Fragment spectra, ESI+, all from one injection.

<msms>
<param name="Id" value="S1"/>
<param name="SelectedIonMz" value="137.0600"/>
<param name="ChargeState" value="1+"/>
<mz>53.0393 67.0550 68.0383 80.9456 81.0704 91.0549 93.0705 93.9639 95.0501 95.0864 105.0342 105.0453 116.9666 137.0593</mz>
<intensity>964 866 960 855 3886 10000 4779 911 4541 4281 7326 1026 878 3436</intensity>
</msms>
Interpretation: Tentatively Methyl benzoate, COC(=O)c1ccccc1 (C8H8O2, [M+H]+). Likely class: Benzene and substituted derivatives. Eluted at 128 s.
Peak formulas, by exact mass: 137.0593: precursor | 105.0342: C7H5O+ loss of CH4O | 95.0501: C6H7O+ loss of C2H2O | 93.0705: C7H9+ loss of CO2 | 91.0549: C7H7+ loss of CH2O2 | 81.0704: C6H9+ loss of C2O2 | 67.0550: C5H7+ loss of C3H2O2 | 53.0393: C4H5+ loss of C4H4O2
Chance of each structure for C8H8O2 [M+H]+: Methyl benzoate, COC(=O)c1ccccc1, p=64% | none of these, p=36%

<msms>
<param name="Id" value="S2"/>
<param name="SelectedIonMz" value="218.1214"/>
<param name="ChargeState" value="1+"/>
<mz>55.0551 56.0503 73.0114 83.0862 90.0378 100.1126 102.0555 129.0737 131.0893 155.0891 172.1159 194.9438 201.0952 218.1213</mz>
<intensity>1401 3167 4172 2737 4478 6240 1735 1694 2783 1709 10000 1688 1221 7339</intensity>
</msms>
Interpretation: Tentatively 2-pentyl-1,3-thiazinane-4-carboxylic acid, CCCCCC1NC(C(=O)O)CCS1 (C10H19NO2S, [M+H]+). Likely class: Carboxylic acids and derivatives. Eluted at 320 s.
Peak formulas, by exact mass: 218.1213: precursor | 201.0952: C10H17O2S+ loss of NH3 | 172.1159: C9H18NS+ loss of CH2O2 | 155.0891: C9H15S+ loss of CH5NO2 | 131.0893: C7H15S+ loss of C3H5NO2 | 129.0737: C7H13S+ loss of C3H7NO2 | 102.0555: C4H8NO2+ | 100.1126: C6H14N+ | 90.0378: C3H8NS+ | 83.0862: C6H11+ | 73.0114: C3H5S+ | 56.0503: C3H6N+ | 55.0551: C4H7+
Chance of each structure for C10H19NO2S [M+H]+: 2-pentyl-1,3-thiazinane-4-carboxylic acid, CCCCCC1NC(C(=O)O)CCS1, p=55% | 2-pentan-2-yl-1,3-thiazinane-4-carboxylic acid, CCCC(C)C1NC(C(=O)O)CCS1, p=10% | CC(C)CC1(C)NC(C(=O)O)CCS1, p=4% | none of these, p=31%

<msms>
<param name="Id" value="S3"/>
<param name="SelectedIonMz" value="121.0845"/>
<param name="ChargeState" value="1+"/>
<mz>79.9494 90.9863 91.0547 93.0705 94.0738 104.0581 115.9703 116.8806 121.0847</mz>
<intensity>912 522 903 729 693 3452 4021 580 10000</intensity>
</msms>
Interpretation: Composition C8H10N+; not identified further. What was isolated is the M+1 isotope of that ion. Eluted at 95 s.

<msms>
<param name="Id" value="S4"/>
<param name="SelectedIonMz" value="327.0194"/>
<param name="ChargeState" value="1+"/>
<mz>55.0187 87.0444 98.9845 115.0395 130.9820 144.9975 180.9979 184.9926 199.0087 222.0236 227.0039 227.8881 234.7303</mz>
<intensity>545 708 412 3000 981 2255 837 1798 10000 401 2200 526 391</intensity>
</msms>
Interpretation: Fragments with one fitting formula: 115.0395 C5H7O3+, 87.0444 C4H7O2+. Formula: undetermined. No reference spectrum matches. Eluted at 118 s.

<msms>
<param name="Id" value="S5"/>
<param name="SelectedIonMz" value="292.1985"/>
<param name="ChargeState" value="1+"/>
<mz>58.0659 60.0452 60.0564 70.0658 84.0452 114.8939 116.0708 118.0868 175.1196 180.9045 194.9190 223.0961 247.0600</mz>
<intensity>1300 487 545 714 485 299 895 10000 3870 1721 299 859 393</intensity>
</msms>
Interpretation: Fragments with one fitting formula: 118.0868 C5H12NO2+, 116.0708 C5H10NO2+, 70.0658 C4H8N+. Formula: undetermined. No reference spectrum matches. Eluted at 59 s.

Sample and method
Source: Escherichia coli
MS platform: Q Exactive HF
Genotype: wild type
Treatment: CutA protein flow injection
Extract: 20% methanol
Project: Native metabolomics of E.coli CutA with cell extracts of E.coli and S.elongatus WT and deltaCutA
